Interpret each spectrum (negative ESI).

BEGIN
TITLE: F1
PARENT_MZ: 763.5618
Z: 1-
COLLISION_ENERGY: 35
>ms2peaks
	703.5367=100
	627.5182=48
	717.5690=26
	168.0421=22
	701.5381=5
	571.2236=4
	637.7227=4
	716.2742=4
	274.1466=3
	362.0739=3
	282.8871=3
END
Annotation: Tentative composition C40H80N2O9P-. This scan alone may not settle the call. It comes off at 361 s.

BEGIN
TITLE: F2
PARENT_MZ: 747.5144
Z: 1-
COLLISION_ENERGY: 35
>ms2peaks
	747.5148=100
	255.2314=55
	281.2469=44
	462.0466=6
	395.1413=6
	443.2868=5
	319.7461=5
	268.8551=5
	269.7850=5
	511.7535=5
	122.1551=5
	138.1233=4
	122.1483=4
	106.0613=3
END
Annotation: Fragments: 281.2469 C18H33O2-, 255.2314 C16H31O2-. Likely formula C40H77O10P ([M-H]-, ion C40H76O10P-). It comes off at 362 s.

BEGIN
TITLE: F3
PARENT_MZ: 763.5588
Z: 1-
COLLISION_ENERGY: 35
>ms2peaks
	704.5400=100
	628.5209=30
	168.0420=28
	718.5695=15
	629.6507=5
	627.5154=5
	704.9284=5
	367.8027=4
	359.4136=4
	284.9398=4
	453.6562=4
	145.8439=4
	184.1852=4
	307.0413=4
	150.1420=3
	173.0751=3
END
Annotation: Tentative composition C40H80N2O9P-. It comes off at 362 s.

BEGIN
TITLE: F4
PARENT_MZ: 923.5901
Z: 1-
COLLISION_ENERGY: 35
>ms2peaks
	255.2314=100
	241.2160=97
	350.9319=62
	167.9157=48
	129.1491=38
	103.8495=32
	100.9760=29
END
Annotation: Assigned ions: 255.2314 C16H31O2-, 241.2160 C15H29O2-. Tentative composition C47H87O17-. Much of the strong signal is not assigned to this ion. It comes off at 362 s.

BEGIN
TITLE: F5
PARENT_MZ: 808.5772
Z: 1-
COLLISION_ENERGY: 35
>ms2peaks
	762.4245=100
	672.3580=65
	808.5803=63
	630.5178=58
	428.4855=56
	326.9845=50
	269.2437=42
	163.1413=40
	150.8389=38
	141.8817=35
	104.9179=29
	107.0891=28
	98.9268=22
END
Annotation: Tentative composition C42H82NO13-. This ion alone may not settle the call. Much of the strong signal is not assigned to this ion. It comes off at 364 s.

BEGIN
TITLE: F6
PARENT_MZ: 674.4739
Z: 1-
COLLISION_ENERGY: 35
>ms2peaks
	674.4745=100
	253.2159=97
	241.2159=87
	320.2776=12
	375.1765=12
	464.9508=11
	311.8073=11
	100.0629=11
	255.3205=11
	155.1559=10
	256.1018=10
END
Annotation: Tentative composition C36H69NO8P-. It comes off at 364 s.

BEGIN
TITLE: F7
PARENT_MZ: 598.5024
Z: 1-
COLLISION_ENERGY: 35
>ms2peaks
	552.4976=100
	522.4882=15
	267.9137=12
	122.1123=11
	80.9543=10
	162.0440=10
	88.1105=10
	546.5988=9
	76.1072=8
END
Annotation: Fragment formulas: 552.4976 C34H66NO4-, 522.4882 C33H64NO3-. Tentative composition C35H68NO6-. It comes off at 365 s.

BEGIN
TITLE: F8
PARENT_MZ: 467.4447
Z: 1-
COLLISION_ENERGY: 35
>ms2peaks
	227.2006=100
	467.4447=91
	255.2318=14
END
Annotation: Likely formula C30H60O3 ([M-H]-, ion C30H59O3-). Class: Fatty Acyls. This scan alone may not settle the call. It comes off at 365 s.

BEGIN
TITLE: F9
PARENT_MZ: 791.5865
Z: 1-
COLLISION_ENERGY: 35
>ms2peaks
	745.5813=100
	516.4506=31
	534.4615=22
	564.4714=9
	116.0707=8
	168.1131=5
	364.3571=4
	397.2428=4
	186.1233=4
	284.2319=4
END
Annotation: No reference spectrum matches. No confident formula. Mass differences fit CH2O2 to 745.5813. It comes off at 366 s.

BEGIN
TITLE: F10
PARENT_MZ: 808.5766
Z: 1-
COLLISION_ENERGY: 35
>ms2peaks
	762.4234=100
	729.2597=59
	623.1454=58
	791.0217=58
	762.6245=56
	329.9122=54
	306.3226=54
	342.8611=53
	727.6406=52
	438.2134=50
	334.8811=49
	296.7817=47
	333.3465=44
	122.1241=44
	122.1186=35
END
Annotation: Tentative composition C42H82NO13-. This ion alone may not settle the call. Much of the strong signal is not assigned to this ion. It comes off at 367 s.

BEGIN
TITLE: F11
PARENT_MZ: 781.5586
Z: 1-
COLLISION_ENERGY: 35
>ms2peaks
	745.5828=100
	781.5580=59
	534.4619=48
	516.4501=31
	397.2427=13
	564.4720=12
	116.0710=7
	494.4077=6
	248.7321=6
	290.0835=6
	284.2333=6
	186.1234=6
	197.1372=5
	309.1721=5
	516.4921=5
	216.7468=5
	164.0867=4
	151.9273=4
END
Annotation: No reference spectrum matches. No confident formula. Mass differences fit HCl to 745.5828. It comes off at 367 s.

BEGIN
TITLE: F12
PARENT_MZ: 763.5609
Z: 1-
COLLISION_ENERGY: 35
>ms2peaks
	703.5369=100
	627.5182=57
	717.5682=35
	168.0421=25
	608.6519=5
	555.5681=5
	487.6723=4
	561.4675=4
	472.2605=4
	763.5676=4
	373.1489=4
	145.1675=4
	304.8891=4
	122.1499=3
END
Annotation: Tentative composition C40H80N2O9P-. This scan alone may not settle the call. It comes off at 369 s.

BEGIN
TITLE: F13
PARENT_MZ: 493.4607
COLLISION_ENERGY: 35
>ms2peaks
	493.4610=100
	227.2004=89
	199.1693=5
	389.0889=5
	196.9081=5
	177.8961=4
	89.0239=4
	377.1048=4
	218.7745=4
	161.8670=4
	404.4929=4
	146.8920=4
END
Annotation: Fragments: 227.2004 C14H27O2-, 199.1693 C12H23O2-, 89.0239 C3H5O3-. Tentative composition C32H61O3-. The spectrum may be mixed. It comes off at 369 s.

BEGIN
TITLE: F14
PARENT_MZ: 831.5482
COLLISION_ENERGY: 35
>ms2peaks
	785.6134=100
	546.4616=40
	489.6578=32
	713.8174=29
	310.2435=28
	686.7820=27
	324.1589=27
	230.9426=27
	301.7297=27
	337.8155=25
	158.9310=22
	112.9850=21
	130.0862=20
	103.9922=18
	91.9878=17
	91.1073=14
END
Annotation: Tentative composition C41H81N2NaO11P-. This ion alone may not settle the call. Much of the strong signal is not assigned to this ion. The spectrum may be mixed. It comes off at 369 s.

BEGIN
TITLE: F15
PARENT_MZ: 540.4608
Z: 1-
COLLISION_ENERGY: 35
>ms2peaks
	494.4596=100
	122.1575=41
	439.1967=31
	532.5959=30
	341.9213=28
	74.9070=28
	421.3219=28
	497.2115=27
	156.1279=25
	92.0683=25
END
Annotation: Tentative composition C32H62NO5-. This scan alone may not settle the call. Much of the strong signal is not assigned to this ion. It comes off at 370 s.

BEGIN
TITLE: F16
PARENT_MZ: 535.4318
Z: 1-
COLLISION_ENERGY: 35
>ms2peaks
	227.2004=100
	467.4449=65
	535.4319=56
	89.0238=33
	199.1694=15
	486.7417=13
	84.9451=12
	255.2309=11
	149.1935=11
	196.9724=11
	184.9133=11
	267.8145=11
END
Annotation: Tentative composition C31H60NaO5-. This ion alone may not settle the call. It comes off at 370 s.

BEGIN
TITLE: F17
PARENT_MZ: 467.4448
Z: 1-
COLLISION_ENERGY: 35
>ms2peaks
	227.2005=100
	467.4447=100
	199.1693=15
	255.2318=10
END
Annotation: Fragments: 255.2318 C16H31O2-, 227.2005 C14H27O2-, 199.1693 C12H23O2-. Likely formula C30H60O3 ([M-H]-, ion C30H59O3-). Class: Fatty Acyls. It comes off at 371 s.
Possible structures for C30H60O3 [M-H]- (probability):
  16-hydroxyhexadecyl tetradecanoate, CCCCCCCCCCCCCC(=O)OCCCCCCCCCCCCCCCCO 7%
  2-hydroxyhexadecyl tetradecanoate, CCCCCCCCCCCCCCC(O)COC(=O)CCCCCCCCCCCCC 4%
  not listed 89%

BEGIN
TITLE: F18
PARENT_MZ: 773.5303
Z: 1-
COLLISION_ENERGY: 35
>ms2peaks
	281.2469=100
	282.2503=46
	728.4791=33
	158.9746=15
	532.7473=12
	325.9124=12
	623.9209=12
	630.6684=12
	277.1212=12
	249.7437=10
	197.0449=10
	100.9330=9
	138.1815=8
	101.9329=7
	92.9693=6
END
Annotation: The ion is C42H78O10P-. This scan alone may not settle the call. It comes off at 371 s.

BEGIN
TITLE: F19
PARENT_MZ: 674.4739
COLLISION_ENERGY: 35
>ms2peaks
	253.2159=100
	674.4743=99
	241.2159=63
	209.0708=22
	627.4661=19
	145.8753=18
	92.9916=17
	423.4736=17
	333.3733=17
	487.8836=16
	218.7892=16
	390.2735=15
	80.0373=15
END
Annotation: Fragment formulas: 390.2735 C20H41NO4P-, 253.2159 C16H29O2-, 241.2159 C15H29O2-. Probably PE 31:1, C36H70NO8P, as [M-H]-. It comes off at 371 s.

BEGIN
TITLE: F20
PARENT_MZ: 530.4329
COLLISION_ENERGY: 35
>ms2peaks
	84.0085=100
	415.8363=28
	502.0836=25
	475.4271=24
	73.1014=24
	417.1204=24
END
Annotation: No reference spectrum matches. Candidate ion formulas, none certain: C32H56N3O3- 0.12. The spectrum may be mixed. It comes off at 371 s.

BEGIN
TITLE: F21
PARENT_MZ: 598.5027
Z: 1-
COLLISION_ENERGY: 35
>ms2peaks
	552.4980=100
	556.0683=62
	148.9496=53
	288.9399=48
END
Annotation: Tentative composition C35H68NO6-. Much of the strong signal is not assigned to this ion. It comes off at 372 s.

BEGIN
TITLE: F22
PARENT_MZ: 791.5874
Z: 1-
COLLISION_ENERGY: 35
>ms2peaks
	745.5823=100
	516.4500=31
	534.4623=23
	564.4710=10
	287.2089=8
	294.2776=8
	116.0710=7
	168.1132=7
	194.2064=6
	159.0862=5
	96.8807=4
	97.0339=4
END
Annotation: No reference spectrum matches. No confident formula. Mass differences fit CH2O2 to 745.5823. It comes off at 372 s.

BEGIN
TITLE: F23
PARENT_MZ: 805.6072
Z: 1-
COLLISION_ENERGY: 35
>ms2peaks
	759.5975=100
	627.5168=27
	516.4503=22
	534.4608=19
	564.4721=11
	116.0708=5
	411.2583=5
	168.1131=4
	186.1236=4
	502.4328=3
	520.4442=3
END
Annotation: Peaks explained: 759.5975 C44H79N4O6-, 516.4503 C32H58N3O2-. Tentative composition C45H81N4O8-. It comes off at 372 s.

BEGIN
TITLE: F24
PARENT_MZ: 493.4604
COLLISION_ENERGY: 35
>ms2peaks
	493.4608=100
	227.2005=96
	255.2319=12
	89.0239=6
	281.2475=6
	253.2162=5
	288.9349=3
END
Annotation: Assigned ions: 281.2475 C18H33O2-, 255.2319 C16H31O2-, 227.2005 C14H27O2-, 89.0239 C3H5O3-. Tentative composition C32H61O3-. It comes off at 373 s.
Possible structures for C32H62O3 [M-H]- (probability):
  [(Z,12R)-12-hydroxyoctadec-9-enyl] tetradecanoate, CCCCCCCCCCCCCC(=O)OCCCCCCCCC=CCC(O)CCCCCC 42%
  14-hydroxytetradecyl (Z)-octadec-9-enoate, CCCCCCCCC=CCCCCCCCC(=O)OCCCCCCCCCCCCCCO 4%
  not listed 54%

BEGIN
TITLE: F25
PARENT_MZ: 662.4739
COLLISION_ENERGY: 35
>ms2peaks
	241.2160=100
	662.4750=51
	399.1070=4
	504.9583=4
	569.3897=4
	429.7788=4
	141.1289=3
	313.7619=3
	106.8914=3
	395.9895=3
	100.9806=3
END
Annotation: Probably PE 30:0, C35H70NO8P, as [M-H]-. It comes off at 373 s.

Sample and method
Species: Homo sapiens
MS platform: Obitrap ID-X Tribrid
Study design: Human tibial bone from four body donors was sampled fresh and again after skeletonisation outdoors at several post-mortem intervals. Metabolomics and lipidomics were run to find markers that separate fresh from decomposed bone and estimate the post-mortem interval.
Time: 219 days post-mortem
Material: tibial bone
Clinical group: deceased body donor
Method: HILIC, negative ESI, metabolomics
Decomposition stage: Skeletonised
Study: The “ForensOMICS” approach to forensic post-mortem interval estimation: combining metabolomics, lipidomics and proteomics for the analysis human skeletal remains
